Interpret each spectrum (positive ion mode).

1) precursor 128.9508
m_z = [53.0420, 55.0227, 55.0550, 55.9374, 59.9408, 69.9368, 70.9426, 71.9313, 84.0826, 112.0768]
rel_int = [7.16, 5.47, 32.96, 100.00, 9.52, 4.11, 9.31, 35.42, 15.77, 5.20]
Reads as inorganic or metal-containing ion. Estimated probability 0.80. Observed at 8.1 min.

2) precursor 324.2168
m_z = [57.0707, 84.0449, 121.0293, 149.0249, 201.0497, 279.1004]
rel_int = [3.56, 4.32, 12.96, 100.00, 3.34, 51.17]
Ion C18H30NO4+, likely [M+NH4]+ of C18H26O4; structure open. Observed at 8.1 min.

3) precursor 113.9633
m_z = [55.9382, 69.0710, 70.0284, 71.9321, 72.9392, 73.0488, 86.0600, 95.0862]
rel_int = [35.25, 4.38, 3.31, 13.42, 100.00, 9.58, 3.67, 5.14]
Reads as inorganic or metal-containing ion. Estimated probability 0.80. Observed at 7.8 min.

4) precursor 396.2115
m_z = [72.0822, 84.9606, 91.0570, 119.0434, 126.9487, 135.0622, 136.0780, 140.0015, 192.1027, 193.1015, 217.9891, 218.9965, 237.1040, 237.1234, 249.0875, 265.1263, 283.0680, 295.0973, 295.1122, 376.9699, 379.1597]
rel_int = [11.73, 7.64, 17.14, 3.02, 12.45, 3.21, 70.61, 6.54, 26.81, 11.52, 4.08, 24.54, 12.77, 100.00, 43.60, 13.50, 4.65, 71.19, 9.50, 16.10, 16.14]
Ion formula probably C19H30N3O6+. Some main peaks are unassigned, so the spectrum may be mixed. Observed at 7.9 min.

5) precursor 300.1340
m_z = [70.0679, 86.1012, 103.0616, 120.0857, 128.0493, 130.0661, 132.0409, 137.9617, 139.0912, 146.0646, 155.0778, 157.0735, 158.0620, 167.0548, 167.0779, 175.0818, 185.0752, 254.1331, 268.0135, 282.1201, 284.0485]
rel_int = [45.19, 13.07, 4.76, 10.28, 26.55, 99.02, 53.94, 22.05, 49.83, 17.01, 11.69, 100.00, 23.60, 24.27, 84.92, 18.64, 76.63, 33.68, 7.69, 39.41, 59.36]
Fragments with one fitting formula: 130.0661 C9H8N+, 128.0493 C9H6N+. Possible markers: 130.0661 (indole methylene). Formula: undetermined. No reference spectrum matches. Observed at 8.0 min.

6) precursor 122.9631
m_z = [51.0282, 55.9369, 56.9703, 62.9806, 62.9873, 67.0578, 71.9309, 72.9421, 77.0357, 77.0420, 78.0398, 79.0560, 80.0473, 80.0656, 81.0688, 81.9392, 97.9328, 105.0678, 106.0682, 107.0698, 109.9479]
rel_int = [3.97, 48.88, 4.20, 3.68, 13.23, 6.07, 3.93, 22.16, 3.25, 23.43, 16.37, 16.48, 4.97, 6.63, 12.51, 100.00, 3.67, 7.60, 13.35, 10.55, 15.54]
Reads as inorganic or metal-containing ion. Estimated probability 0.80. Observed at 8.0 min.

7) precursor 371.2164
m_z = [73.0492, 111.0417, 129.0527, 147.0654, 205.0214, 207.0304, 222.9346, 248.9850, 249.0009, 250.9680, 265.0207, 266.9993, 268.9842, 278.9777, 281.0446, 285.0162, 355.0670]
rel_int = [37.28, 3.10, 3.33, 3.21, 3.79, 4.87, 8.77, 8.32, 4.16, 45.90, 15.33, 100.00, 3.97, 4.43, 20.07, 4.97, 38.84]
Reads as siloxane background ion. Estimated probability 0.95. Observed at 8.0 min.

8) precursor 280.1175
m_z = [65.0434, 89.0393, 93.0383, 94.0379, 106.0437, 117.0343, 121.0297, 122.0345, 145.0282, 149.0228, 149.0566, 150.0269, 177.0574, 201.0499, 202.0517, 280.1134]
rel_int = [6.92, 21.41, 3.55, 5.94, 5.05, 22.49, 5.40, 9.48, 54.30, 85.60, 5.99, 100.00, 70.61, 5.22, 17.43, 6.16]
Fragments with one fitting formula: 122.0345 C5H4N3O+, 89.0393 C7H5+. Formula: undetermined. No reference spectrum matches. Observed at 7.8 min.

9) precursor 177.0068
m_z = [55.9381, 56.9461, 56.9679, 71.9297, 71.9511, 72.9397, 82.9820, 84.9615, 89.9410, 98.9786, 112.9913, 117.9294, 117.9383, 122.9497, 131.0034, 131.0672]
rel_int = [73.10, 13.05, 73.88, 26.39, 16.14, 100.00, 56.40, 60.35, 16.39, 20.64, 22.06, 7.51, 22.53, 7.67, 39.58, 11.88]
Reads as inorganic or metal-containing ion. Estimated probability 0.80. Observed at 8.1 min.

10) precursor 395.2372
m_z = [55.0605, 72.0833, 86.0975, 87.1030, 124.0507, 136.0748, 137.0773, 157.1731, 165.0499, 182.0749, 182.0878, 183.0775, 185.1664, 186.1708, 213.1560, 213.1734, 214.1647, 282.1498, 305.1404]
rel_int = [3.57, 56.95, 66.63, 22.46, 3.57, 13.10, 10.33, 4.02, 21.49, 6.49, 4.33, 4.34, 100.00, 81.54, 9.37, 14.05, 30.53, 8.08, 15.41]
Ion formula probably C20H32N3O5+. What was isolated is the M+1 isotope of that ion. Observed at 8.0 min.

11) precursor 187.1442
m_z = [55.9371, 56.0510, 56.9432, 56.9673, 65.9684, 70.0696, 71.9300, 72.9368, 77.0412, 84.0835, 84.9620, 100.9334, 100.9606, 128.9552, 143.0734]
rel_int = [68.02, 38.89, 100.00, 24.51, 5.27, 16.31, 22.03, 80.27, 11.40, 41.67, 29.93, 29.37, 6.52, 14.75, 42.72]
Ion formula probably C9H19N2O2+. The call may need more than this one scan. Some main peaks are unassigned, so the spectrum may be mixed. Observed at 8.0 min.

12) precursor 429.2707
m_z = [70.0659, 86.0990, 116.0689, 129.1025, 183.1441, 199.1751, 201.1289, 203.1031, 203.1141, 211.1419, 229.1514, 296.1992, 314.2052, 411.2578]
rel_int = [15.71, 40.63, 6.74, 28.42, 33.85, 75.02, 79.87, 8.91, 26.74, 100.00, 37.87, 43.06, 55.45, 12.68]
Ion formula probably C20H37N4O6+. Observed at 7.8 min.

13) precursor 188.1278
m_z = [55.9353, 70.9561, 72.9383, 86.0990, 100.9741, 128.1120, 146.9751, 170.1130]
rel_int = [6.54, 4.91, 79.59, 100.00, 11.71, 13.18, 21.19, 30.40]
Ion formula probably C9H18NO3+. Some main peaks are unassigned, so the spectrum may be mixed. Observed at 8.1 min.

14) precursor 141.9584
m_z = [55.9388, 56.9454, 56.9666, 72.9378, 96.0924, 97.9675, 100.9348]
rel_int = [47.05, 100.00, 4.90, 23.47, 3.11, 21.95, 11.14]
Reads as inorganic or metal-containing ion. Estimated probability 0.80. Observed at 8.1 min.

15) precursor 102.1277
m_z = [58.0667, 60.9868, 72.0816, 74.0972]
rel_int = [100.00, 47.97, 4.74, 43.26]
Ion formula probably C6H16N+. The call may need more than this one scan. Some main peaks are unassigned, so the spectrum may be mixed. Observed at 8.0 min.

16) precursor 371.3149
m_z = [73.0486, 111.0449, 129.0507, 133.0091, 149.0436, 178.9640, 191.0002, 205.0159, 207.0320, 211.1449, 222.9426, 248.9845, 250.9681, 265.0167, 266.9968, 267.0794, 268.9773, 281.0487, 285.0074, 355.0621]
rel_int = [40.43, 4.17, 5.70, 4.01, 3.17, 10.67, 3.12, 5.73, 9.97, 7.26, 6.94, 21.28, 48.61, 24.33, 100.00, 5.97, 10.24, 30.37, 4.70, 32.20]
Reads as siloxane background ion. Estimated probability 0.95. Observed at 7.9 min.

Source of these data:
Source given for the study: vinegar
Mass spectrometer: Agilent 5977B,  TripleTOF5600
Material: commercial vinegar
Dataset: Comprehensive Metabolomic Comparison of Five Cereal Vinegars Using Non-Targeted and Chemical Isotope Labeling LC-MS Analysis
Keywords: GC-MS, LC-MS
Accession: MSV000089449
